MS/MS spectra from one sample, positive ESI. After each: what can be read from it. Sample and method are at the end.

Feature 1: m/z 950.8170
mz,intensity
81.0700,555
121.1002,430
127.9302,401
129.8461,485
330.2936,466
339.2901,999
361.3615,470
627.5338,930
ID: Ion C61H108NO6+, likely [M+NH4]+ of C61H104O6; structure open.
Fragment ions: 627.5338 = C41H71O4+; 339.2901 = C21H39O3+; 330.2936 = C23H38O+•; 81.0700 = C6H9+

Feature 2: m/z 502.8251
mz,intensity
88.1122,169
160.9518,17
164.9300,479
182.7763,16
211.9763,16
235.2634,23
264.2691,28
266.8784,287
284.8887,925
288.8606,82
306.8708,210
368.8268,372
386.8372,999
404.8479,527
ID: Likely inorganic or metal-containing ion.

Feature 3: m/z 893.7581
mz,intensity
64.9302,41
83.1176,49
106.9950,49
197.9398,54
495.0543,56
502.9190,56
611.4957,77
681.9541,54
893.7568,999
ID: Composition C56H102NaO6+; not identified further. Another ion of the same compound would help confirm this.

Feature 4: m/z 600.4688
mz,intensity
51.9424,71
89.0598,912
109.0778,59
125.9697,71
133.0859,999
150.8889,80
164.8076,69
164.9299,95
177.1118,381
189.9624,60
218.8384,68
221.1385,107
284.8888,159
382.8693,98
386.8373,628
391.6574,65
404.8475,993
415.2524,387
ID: [M+NH4]+ of C30H62O10; probably Polidocanol, CCCCCCCCCCCCOCCOCCOCCOCCOCCOCCOCCOCCOCCO or a near isomer. Class: Organooxygen compounds.
Fragment ions: 415.2524 = C18H39O10+ loss of C12H27N; 221.1385 = C10H21O5+; 177.1118 = C8H17O4+; 133.0859 = C6H13O3+; 89.0598 = C4H9O2+
Chance of each structure for C30H62O10 [M+NH4]+: Polidocanol, CCCCCCCCCCCCOCCOCCOCCOCCOCCOCCOCCOCCOCCO 87%; something else 13%

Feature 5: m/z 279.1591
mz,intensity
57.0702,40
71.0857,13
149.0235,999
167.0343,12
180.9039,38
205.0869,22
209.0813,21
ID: [M+H]+ of C16H22O4; a weak lead is Dibutyl phthalate, CCCCOC(=O)c1ccccc1C(=O)OCCCC or something close to it.
Fragment ions: 149.0235 = C8H5O3+ loss of C8H18O; 57.0702 = C4H9+
Chance of each structure for C16H22O4 [M+H]+: Dibutyl phthalate, CCCCOC(=O)c1ccccc1C(=O)OCCCC 67%; Diisobutyl phthalate, CC(C)COC(=O)c1ccccc1C(=O)OCC(C)C 9%; something else 24%

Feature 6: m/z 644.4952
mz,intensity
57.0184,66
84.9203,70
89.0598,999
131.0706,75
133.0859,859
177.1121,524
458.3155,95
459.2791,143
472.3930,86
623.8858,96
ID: Ion C32H70NO11+, likely [M+NH4]+ of C32H66O11; structure open.
Fragment ions: 459.2791 = C20H43O11+ loss of C12H27N; 177.1121 = C8H17O4+; 133.0859 = C6H13O3+; 131.0706 = C6H11O3+; 89.0598 = C4H9O2+
Chance of each structure for C32H66O11 [M+NH4]+: CCCCCCCCCCCCOCCOCCOCCOCCOCCOCCOCCOCCOCCOCCO 37%; CC(C)CC(C)CC(CC(C)C)OCCOCCOCCOCCOCCOCCOCCOCCOCCOCCO 6%; CCCCCCCCCCC(C)OCCOCCOCCOCCOCCOCCOCCOCCOCCOCCO (in silico) 4%; something else 53%

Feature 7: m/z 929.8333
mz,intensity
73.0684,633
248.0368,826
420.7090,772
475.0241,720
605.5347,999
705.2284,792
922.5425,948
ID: Ion formula probably C58H109N2O6+. Another ion of the same compound would help confirm this. Some main peaks are unassigned, so the spectrum may be mixed.

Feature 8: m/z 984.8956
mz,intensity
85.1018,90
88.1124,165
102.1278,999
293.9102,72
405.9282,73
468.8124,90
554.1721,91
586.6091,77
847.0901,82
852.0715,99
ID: Ion formula probably C63H118NO6+. A better scan would help confirm this.
Fragment ions: 85.1018 = C6H13+

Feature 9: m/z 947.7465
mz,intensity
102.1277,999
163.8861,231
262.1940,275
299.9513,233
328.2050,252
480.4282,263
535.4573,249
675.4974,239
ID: Composition C59H104KO6+; not identified further. Another ion of the same compound would help confirm this. Some main peaks are unassigned, so the spectrum may be mixed.

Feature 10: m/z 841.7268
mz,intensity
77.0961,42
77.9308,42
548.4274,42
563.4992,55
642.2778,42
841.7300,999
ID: Composition C52H98NaO6+; not identified further. Another ion of the same compound would help confirm this.

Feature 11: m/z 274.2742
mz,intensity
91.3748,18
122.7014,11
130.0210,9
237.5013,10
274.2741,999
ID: Ion formula probably C16H36NO2+. A better scan would help confirm this.

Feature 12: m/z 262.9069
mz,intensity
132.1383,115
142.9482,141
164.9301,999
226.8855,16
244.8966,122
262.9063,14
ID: Likely inorganic or metal-containing ion.

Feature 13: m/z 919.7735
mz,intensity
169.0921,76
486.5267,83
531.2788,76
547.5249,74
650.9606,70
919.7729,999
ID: Composition C58H104NaO6+; not identified further. Another ion of the same compound would help confirm this.

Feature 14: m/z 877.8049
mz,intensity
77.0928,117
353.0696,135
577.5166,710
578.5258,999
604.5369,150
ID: Ion formula probably C55H106NO6+.

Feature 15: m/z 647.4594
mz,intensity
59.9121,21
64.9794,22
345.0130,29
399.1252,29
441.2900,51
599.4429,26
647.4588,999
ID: [M+H]+ of C42H63O3P; best candidate, uncertain: Irgafos 168, CC(C)(C)c1ccc(OP(Oc2ccc(C(C)(C)C)cc2C(C)(C)C)Oc2ccc(C(C)(C)C)cc2C(C)(C)C)c(C(C)(C)C)c1.

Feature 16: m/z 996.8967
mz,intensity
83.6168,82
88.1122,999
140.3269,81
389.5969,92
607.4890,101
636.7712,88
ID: Ion formula probably C64H118NO6+.

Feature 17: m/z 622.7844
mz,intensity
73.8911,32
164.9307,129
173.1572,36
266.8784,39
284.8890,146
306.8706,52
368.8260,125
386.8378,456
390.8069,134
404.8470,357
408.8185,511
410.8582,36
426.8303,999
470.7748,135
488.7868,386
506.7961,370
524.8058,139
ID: Likely inorganic or metal-containing ion.

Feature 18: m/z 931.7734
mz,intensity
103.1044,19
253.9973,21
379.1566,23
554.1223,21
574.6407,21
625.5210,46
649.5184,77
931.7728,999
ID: Ion formula probably C59H104NaO6+.
Fragment ions: 931.7728 = precursor; 625.5210 = C41H69O4+

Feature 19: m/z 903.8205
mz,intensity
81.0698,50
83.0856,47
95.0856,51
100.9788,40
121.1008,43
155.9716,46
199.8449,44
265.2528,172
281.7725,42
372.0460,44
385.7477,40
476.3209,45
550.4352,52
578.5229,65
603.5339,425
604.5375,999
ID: Composition C57H108NO6+; not identified further. The selected precursor is its M+1 isotope peak.

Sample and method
Organism: Homo sapiens
Instrument: Thermo Q Exactive Orbitrap
Material: LNCaP AI cells
Strain: LNCaP AI
Method: positive polarity, reversed-phase C18
Extract: butanol-methanol (1:1)
Run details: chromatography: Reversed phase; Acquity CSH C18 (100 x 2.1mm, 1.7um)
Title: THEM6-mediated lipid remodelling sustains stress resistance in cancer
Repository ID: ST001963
